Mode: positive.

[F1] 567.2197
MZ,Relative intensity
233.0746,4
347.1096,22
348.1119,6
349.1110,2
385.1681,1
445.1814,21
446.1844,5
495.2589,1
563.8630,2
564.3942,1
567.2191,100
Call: Likely formula C29H36O10 ([M+Na]+, ion C29H36NaO10+). tR 7.1 min.

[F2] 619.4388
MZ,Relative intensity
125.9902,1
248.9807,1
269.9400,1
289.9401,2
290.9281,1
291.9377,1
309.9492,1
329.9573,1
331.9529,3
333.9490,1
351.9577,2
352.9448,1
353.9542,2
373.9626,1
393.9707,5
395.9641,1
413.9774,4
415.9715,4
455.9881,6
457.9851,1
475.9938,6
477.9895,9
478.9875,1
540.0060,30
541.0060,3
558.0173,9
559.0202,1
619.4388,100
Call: Tentative composition C31H64NaO10+. Another ion of the same compound would help confirm this. tR 7.3 min.

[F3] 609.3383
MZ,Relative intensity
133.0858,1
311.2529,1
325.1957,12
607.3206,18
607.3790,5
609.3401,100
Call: Tentative composition C34H50NaO8+. A better scan would help confirm this. tR 7.5 min.

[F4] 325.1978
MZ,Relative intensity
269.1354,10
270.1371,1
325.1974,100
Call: Losses from the precursor: C4H8 to 269.1354. Tentatively dibutyl 2-butoxybutanedioate, CCCCOC(=O)CC(OCCCC)C(=O)OCCCC (C16H30O5, [M+Na]+). Another ion of the same compound would help confirm this. tR 7.5 min.

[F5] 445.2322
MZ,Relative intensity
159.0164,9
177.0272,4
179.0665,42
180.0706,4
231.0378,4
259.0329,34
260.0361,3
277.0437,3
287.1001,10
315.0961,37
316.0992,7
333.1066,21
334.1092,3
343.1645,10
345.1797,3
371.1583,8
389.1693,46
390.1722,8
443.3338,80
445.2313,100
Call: Losses from the precursor: C4H8 to 389.1693. Tentative composition C20H39NaO7P+. tR 7.5 min.

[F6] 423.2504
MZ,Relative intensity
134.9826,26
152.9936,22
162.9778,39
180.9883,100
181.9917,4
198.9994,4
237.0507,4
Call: Tentatively dibutyl 2-dibutoxyphosphorylbutanedioate, CCCCOC(=O)CC(C(=O)OCCCC)P(=O)(OCCCC)OCCCC (C20H39O7P, [M+H]+). Likely class: Organic phosphonic acids and derivatives. tR 7.5 min.
Structure candidates for C20H39O7P [M+H]+, most likely first: dibutyl 2-dibutoxyphosphorylbutanedioate, CCCCOC(=O)CC(C(=O)OCCCC)P(=O)(OCCCC)OCCCC 0.64; other 0.36

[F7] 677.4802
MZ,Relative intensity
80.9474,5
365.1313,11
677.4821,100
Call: Tentative composition C35H70N2O8P+. A better scan would help confirm this. tR 7.7 min.

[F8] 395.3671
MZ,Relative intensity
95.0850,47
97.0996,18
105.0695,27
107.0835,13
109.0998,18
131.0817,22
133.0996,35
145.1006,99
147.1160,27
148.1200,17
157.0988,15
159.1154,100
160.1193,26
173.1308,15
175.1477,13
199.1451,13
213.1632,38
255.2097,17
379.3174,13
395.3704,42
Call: Tentative composition C29H47+. Likely class: Steroids and steroid derivatives. tR 7.8 min.

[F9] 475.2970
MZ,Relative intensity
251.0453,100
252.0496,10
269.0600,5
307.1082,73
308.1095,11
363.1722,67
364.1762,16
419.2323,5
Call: Tentatively bis(2,4-ditert-butylphenyl) hydrogen phosphate, CC(C)(C)c1ccc(OP(=O)(O)Oc2ccc(C(C)(C)C)cc2C(C)(C)C)c(C(C)(C)C)c1 (C28H43O4P, [M+H]+). tR 8.0 min.
Structure candidates for C28H43O4P [M+H]+, most likely first: bis(2,4-ditert-butylphenyl) hydrogen phosphate, CC(C)(C)c1ccc(OP(=O)(O)Oc2ccc(C(C)(C)C)cc2C(C)(C)C)c(C(C)(C)C)c1 0.57; other 0.43

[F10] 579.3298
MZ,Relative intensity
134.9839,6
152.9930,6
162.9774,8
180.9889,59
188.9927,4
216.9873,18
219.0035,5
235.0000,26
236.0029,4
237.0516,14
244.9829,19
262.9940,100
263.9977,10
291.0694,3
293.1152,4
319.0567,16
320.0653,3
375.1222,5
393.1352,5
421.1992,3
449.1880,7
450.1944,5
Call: Likely formula C28H51O10P ([M+H]+, ion C28H52O10P+). tR 8.3 min.
Structure candidates for C28H51O10P [M+H]+, most likely first: CCCCOC(=O)CC(C(=O)OCCCC)P(=O)(OCCCC)C(CC(=O)OCCCC)C(=O)OCCCC (in silico) 0.18; other 0.82

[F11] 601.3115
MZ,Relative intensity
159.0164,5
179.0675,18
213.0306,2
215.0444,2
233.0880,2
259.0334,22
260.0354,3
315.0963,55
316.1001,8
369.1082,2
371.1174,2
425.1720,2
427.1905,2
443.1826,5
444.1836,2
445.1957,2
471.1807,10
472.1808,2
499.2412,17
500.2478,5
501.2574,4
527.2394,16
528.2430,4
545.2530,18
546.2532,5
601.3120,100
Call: Losses from the precursor: C4H8 to 545.2530. Likely formula C28H51O10P ([M+Na]+, ion C28H51NaO10P+). tR 8.3 min.

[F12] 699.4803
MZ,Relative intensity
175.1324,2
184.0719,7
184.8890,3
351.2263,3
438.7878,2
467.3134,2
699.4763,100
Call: Tentatively the lipid PC 30:4 (C38H68NO8P, [M+H]+). The selected precursor is its M+1 isotope peak. tR 9.0 min.

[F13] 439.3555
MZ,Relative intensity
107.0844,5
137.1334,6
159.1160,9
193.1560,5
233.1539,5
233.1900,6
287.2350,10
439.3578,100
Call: Ion formula C30H47O2+; adduct and structure open. A better scan would help confirm this. tR 9.1 min.

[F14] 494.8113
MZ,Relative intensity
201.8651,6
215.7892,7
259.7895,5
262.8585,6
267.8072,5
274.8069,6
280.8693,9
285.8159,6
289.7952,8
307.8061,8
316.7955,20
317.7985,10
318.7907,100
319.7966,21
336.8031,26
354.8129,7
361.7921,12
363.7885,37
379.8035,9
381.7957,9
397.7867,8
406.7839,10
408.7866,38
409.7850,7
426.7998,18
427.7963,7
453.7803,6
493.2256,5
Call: Reads as inorganic or metal-containing ion. tR 10.4 min.

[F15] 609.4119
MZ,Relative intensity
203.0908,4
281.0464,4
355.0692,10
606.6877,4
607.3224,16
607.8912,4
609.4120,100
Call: Reads as siloxane background ion. A better scan would help confirm this. tR 10.5 min.

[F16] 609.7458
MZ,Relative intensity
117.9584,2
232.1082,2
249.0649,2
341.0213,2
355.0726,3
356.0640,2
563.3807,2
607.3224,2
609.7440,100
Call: Reads as siloxane background ion. A better scan would help confirm this. tR 10.6 min.

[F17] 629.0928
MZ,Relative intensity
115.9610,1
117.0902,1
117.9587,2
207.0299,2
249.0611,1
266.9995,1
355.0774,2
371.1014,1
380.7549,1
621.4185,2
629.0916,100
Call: Reads as siloxane background ion. A better scan would help confirm this. tR 10.8 min.

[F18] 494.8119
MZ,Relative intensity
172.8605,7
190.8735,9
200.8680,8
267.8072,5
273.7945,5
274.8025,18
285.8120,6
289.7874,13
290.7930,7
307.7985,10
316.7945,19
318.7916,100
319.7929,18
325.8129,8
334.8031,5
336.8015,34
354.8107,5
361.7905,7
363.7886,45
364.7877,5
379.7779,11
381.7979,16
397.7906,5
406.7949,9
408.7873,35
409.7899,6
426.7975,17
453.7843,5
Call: Reads as inorganic or metal-containing ion. tR 10.9 min.

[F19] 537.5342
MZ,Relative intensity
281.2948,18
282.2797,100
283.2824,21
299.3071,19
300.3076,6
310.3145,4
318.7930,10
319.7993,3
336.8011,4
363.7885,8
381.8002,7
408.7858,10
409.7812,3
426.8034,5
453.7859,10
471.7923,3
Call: [M+H]+ of C34H68N2O2; a weak lead is N-[2-(hexadecanoylamino)ethyl]hexadecanamide, CCCCCCCCCCCCCCCC(=O)NCCNC(=O)CCCCCCCCCCCCCCC or something close to it. A better scan would help confirm this. tR 11.4 min.
Structure candidates for C34H68N2O2 [M+H]+, most likely first: N-[2-(hexadecanoylamino)ethyl]hexadecanamide, CCCCCCCCCCCCCCCC(=O)NCCNC(=O)CCCCCCCCCCCCCCC 0.56; other 0.44

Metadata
Species: Homo sapiens
Instrument: maXis
Run details: clinical group: pregnant; method: C18 RP-UHPLC, positive, Bruker maXis Impact; material: vaginal swab; treatment: after probiotic supplement
Study: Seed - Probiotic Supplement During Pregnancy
Tags: vaginal swabs, rectal swabs, urine, probiotic, pregnant
Repository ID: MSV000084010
